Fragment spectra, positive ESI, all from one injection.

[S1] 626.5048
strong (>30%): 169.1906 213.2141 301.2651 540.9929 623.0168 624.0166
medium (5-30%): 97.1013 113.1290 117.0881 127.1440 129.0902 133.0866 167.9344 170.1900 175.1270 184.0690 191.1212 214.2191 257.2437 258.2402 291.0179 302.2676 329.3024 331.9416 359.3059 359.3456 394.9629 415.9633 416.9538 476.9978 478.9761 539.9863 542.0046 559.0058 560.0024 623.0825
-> Fragments with one fitting formula: 170.1900 C11H24N+, 97.1013 C7H13+. No confident formula. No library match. Retention 11.6 min.

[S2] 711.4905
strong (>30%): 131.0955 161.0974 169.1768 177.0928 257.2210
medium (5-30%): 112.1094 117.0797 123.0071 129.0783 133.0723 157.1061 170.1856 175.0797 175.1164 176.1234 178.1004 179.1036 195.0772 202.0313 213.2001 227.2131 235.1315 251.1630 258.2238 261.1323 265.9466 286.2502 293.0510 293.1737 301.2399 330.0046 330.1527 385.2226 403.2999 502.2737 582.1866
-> Ion formula probably C38H73NaO8P+. This ion alone may not settle the call. Some main peaks are unassigned, so the spectrum may be mixed. Retention 11.8 min.

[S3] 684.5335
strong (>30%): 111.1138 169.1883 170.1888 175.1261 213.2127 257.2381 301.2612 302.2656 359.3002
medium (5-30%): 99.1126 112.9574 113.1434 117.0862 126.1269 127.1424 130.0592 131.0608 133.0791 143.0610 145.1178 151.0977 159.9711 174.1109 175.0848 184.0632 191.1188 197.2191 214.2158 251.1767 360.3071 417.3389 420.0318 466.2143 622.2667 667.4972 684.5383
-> Fragments with one fitting formula: 170.1888 C11H24N+, 126.1269 C8H16N+. No confident formula. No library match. Retention 11.9 min.

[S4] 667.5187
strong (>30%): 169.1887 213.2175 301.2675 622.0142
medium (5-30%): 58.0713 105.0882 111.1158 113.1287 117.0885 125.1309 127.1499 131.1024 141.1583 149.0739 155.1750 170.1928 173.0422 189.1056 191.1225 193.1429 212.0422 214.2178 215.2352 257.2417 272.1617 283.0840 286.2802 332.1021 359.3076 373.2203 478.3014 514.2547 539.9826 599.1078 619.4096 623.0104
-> Fragments with one fitting formula: 125.1309 C9H17+, 111.1158 C8H15+. No confident formula. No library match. Retention 11.9 min.

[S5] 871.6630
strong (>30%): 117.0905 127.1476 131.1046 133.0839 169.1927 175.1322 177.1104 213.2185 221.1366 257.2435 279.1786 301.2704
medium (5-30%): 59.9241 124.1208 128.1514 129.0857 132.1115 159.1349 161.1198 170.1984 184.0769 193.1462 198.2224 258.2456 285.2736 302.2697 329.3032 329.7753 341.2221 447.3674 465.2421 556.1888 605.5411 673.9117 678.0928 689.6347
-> Fragments with one fitting formula: 132.1115 C5H14N3O+, 127.1476 C9H19+. No confident formula. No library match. Retention 12.2 min.

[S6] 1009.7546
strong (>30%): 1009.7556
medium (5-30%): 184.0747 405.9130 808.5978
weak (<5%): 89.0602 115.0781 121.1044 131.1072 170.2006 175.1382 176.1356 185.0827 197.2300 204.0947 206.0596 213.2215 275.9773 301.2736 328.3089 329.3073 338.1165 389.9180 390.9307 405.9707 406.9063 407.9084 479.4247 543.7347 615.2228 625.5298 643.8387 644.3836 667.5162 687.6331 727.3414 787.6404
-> Fragments with one fitting formula: 131.1072 C7H15O2+, 89.0602 C4H9O2+. Possible markers: 89.0602 (polyethylene glycol unit). No confident formula. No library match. Retention 12.7 min.

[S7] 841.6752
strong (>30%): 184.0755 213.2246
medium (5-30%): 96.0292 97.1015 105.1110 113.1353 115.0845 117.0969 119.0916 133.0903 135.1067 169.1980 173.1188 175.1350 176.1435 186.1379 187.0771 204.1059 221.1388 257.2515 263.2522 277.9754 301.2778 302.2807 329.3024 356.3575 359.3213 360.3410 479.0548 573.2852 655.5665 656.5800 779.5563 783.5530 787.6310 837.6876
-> Tentatively the lipid PC O-40:4 (C48H90NO7P, [M+NH4]+). Retention 12.7 min.
Annotated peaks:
- m/z 787.6310 C44H88N2O7P+
- m/z 329.3024 C20H41O3+
- m/z 184.0755 C12H10NO+
- m/z 176.1435 C12H18N+
- m/z 97.1015 C7H13+
- m/z 96.0292 CH6NO4+

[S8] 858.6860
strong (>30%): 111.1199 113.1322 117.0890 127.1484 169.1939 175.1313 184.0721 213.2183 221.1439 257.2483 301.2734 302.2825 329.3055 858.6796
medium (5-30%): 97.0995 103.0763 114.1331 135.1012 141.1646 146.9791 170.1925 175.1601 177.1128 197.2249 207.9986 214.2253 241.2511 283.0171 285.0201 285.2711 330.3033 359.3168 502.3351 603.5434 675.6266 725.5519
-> Fragments with one fitting formula: 169.1939 C12H25+, 141.1646 C10H21+, 135.1012 C6H15O3+, 127.1484 C9H19+, 113.1322 C8H17+, 103.0763 C5H11O2+, 97.0995 C7H13+. No confident formula. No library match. Retention 12.7 min.

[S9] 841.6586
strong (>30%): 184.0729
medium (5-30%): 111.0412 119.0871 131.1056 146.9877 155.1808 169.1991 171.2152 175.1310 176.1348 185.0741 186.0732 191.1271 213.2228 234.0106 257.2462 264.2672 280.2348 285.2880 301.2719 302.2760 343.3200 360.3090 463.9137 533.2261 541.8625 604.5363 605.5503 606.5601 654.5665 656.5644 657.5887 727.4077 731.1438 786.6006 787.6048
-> No confident formula. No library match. Retention 12.7 min.

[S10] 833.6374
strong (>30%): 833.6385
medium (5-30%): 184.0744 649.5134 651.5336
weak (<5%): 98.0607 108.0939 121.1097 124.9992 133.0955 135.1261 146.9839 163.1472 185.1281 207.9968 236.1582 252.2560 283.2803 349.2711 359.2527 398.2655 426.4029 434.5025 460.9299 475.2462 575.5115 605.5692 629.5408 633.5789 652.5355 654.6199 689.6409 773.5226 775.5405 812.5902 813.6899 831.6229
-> Fragments with one fitting formula: 133.0955 C5H13N2O2+, 98.0607 C5H8NO+. No confident formula. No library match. Retention 13.0 min.

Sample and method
Organism or sample type: Homo sapiens
MS platform: maXis
Method: aqueous extract, maXis
Material: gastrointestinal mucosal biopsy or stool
Study: Human dataset
